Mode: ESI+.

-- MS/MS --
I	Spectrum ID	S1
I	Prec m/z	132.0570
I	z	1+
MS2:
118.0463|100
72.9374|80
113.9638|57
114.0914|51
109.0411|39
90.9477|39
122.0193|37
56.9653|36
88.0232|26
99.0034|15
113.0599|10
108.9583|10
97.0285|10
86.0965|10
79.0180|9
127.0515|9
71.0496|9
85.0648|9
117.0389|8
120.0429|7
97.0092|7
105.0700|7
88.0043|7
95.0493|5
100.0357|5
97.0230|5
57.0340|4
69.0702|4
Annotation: Small ions: 79.0180 C5H3O+, 71.0496 C4H7O+. Formula: undetermined. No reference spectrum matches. Observed at 1.0 min.

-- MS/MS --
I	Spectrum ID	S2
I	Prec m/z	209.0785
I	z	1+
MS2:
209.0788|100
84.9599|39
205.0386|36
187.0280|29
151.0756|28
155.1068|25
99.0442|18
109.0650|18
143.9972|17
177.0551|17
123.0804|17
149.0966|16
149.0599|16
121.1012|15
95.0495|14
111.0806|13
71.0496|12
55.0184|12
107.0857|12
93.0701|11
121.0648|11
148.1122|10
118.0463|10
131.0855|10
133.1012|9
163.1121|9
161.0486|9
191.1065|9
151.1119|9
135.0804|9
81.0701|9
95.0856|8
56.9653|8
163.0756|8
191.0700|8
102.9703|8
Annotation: Small ions: 111.0806 C7H11O+, 109.0650 C7H9O+, 107.0857 C8H11+, 99.0442 C5H7O2+, 95.0856 C7H11+, 95.0495 C6H7O+, 93.0701 C7H9+, 81.0701 C6H9+, 71.0496 C4H7O+, 55.0184 C3H3O+. Formula: undetermined. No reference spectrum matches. Observed at 1.0 min.

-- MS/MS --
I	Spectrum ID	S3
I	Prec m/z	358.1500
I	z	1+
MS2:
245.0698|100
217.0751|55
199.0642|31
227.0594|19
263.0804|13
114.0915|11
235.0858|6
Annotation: Ion formula probably C16H24NO8+. This ion alone may not settle the call. Observed at 1.0 min.

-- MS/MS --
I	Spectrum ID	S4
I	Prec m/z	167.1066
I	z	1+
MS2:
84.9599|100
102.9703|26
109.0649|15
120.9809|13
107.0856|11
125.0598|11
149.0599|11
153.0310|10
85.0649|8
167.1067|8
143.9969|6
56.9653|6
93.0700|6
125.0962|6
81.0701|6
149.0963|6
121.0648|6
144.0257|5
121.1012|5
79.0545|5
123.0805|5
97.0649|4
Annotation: C10H15O2+; most likely C10H14O2 as [M+H]+. No structure assigned. Some main peaks are unassigned, so the spectrum may be mixed. Observed at 1.0 min.

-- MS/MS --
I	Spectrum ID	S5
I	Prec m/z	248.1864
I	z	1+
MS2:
167.1069|100 "C10H15O2+ loss of C2H11NO2"
195.1018|66
85.0649|57 "C5H9O+"
185.1169|35 "C10H17O3+ loss of C2H9NO"
153.0910|32 "C9H13O2+ loss of C3H13NO2"
149.0960|32 "C10H13O+ loss of C2H13NO3"
213.1122|28
125.0962|28
107.0856|27 "C8H11+"
141.0547|23
161.0119|22
121.1012|22
221.0764|22
109.0649|20 "C7H9O+"
136.0736|20
84.9599|19
111.0805|18 "C7H11O+"
213.0761|18
81.0701|18 "C6H9+"
95.0855|17 "C7H11+"
137.0596|16
135.0805|11
171.1017|11 "C9H15O3+ loss of C3H11NO"
177.0909|11
97.0647|10 "C6H9O+"
56.9653|9
123.0804|9
139.1123|9 "C9H15O+"
192.9101|9
207.0629|9
224.9274|8
167.0700|7
183.1022|7
99.0441|7 "C5H7O2+"
165.0912|7
179.0235|7
Annotation: C12H26NO4+; most likely C12H22O4 as [M+NH4]+. No structure assigned. Observed at 1.2 min.

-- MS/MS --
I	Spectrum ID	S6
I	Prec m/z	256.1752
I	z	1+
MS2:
89.0598|100 "C4H9O2+"
133.0860|60
239.1490|55 "C10H23O6+ loss of NH3"
216.0547|20
140.0683|13
205.0385|11
187.0276|8
177.1127|8 "C8H17O4+ loss of C2H9NO2"
84.9598|6
151.0965|5 "C6H15O4+"
215.0365|5
232.9285|4
195.1234|4 "C8H19O5+ loss of C2H7NO"
Annotation: Likely pentaethylene glycol, OCCOCCOCCOCCOCCO (C10H22O6, [M+NH4]+). Class: Organooxygen compounds. Observed at 1.0 min.
Possible structures for C10H22O6 [M+NH4]+ (probability): pentaethylene glycol, OCCOCCOCCOCCOCCO 0.87; none of these 0.13

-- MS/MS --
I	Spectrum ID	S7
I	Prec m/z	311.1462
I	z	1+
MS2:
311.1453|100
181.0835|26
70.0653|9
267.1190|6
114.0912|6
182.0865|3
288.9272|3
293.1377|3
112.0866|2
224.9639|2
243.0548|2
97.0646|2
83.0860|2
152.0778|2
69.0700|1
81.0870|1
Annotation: Candidate ion formulas, none certain: C12H19N6O4+ (score 0.79, explains 69%). Top candidate: [M+H]+ of C12H18N6O4. If C12H19N6O4+: assigned ions: 267.1190 C10H15N6O3+, 181.0835 C6H9N6O+, 114.0912 C6H12NO+, 112.0866 C5H10N3+, 97.0646 C6H9O+, 83.0860 C6H11+, 70.0653 C4H8N+, 69.0700 C5H9+. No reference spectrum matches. Observed at 1.2 min.

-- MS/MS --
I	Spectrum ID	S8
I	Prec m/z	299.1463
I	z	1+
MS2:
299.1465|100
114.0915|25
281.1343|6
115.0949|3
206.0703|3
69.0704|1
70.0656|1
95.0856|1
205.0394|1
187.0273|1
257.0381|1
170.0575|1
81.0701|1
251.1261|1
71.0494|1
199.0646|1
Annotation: Ion formula probably C13H24NaO6+. This scan alone may not settle the call. Observed at 1.0 min.

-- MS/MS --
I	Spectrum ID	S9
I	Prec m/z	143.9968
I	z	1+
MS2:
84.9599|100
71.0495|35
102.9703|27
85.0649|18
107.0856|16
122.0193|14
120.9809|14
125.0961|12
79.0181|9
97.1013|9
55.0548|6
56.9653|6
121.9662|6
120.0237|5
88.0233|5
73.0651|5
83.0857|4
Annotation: Reads as calcium adduct ion (CaC3H6NO3+). Observed at 1.1 min.

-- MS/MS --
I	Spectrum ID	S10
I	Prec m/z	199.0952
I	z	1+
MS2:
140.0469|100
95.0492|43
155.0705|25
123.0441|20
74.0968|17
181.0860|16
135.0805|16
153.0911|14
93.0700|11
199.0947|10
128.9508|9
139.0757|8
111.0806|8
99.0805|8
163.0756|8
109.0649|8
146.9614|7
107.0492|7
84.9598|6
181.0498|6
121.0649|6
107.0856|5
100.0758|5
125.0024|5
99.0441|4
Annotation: Precursor loses H2O to 181.0860. Small ions: 155.0705 C8H11O3+, 123.0441 C7H7O2+, 121.0649 C8H9O+, 111.0806 C7H11O+, 109.0649 C7H9O+, 107.0856 C8H11+, 107.0492 C7H7O+, 99.0805 C6H11O+, 95.0492 C6H7O+, 93.0700 C7H9+. Formula: undetermined. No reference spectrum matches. Observed at 1.1 min.

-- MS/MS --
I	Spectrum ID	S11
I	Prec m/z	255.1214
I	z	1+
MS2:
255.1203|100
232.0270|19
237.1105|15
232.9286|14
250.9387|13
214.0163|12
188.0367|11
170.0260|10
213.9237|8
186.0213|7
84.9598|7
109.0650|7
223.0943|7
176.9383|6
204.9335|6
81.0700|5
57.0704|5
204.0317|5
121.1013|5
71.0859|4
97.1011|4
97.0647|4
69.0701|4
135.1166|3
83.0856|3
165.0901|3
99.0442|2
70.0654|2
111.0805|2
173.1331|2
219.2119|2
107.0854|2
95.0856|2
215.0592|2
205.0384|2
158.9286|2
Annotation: Precursor loses H2O to 237.1105, CH4O to 223.0943. Small ions: 135.1166 C10H15+, 111.0805 C7H11O+, 109.0650 C7H9O+, 107.0854 C8H11+, 99.0442 C5H7O2+, 97.1011 C7H13+, 95.0856 C7H11+, 83.0856 C6H11+, 81.0700 C6H9+, 71.0859 C5H11+, 70.0654 C4H8N+, 69.0701 C5H9+, 57.0704 C4H9+. Formula: undetermined. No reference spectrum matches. Observed at 1.1 min.

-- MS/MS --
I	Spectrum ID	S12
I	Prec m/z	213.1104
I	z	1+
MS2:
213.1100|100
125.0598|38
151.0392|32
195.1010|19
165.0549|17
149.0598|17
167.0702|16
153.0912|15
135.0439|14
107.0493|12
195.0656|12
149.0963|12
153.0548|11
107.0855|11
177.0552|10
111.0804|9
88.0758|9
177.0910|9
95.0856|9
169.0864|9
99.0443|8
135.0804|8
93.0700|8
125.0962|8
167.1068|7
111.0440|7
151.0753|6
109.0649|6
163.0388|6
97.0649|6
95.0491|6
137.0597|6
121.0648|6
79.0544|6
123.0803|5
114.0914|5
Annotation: Precursor loses H2O to 195.1010. Small ions: 153.0548 C8H9O3+, 125.0598 C7H9O2+, 121.0648 C8H9O+, 111.0440 C6H7O2+, 109.0649 C7H9O+, 107.0855 C8H11+, 107.0493 C7H7O+, 99.0443 C5H7O2+, 97.0649 C6H9O+, 95.0856 C7H11+, 95.0491 C6H7O+, 93.0700 C7H9+, 88.0758 C4H10NO+, 79.0544 C6H7+. Formula: undetermined. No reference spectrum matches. Observed at 1.1 min.

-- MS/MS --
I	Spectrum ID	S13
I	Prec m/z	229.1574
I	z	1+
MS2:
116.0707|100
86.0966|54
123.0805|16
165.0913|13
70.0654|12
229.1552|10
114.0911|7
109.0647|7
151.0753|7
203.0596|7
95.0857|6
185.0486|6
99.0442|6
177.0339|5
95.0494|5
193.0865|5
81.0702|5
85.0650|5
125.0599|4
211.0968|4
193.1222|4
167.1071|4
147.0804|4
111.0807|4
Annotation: Small ions: 109.0647 C7H9O+, 95.0857 C7H11+. Formula: undetermined. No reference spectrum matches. Observed at 1.2 min.

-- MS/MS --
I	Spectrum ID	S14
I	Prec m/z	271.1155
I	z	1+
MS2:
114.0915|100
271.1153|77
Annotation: Ion formula probably C11H20NaO6+. This scan alone may not settle the call. Observed at 1.1 min.

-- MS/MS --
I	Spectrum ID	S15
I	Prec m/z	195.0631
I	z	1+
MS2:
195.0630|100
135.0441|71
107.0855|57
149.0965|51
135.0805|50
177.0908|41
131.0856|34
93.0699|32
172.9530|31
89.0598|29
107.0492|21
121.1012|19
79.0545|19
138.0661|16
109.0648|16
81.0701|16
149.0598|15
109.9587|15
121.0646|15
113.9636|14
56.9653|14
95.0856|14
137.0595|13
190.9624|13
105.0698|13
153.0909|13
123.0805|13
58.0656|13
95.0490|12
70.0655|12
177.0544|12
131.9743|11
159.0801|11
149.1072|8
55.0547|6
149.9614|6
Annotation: Small ions: 138.0661 C6H8N3O+, 109.0648 C7H9O+, 95.0856 C7H11+, 93.0699 C7H9+, 89.0598 C4H9O2+, 81.0701 C6H9+, 79.0545 C6H7+, 58.0656 C3H8N+, 55.0547 C4H7+. Formula: undetermined. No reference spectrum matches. Observed at 1.2 min.

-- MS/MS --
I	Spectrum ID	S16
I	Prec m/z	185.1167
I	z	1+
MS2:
84.9599|100
125.0598|34 "C7H9O2+ loss of C3H8O"
85.0650|31 "C5H9O+"
109.0650|28 "C7H9O+ loss of C3H8O2"
143.9970|22
167.1068|22 "C10H15O2+ loss of H2O"
102.9703|22
107.0856|19 "C8H11+ loss of C2H6O3"
125.0961|14
162.0074|12
111.0805|12 "C7H11O+ loss of C3H6O2"
149.0962|12 "C10H13O+ loss of 2 H2O"
121.0650|12 "C8H9O+ loss of C2H8O2"
120.9810|12
149.0599|11
121.1012|11
123.0805|10
81.0701|10 "C6H9+"
95.0856|10 "C7H11+ loss of C3H6O3"
139.0754|10 "C8H11O2+ loss of C2H6O"
93.0700|9 "C7H9+ loss of C3H8O3"
79.0545|9 "C6H7+"
153.0552|9
97.0650|8 "C6H9O+ loss of C4H8O2"
167.0707|8
131.0855|7 "C10H11+ loss of 3 H2O"
125.9862|7
139.1119|7 "C9H15O+ loss of CH2O2"
97.1013|6 "C7H13+ loss of C3H4O3"
151.0753|6 "C9H11O2+ loss of CH6O"
95.0491|6 "C6H7O+ loss of C4H10O2"
117.9798|5
71.0495|5 "C4H7O+"
85.0285|5 "C4H5O2+"
56.9653|5
69.0703|4 "C5H9+"
Annotation: C10H17O3+; most likely C10H16O3 as [M+H]+. No structure assigned. Observed at 1.1 min.

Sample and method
Organism: Homo sapiens
MS platform: Q Exactive
Extract: ethanol-water (9:1)
Material: nasal cavity
Method: C18 positive ESI, Q Exactive
Clinical group: healthy
Study: Amerindians UrbanizationGradient
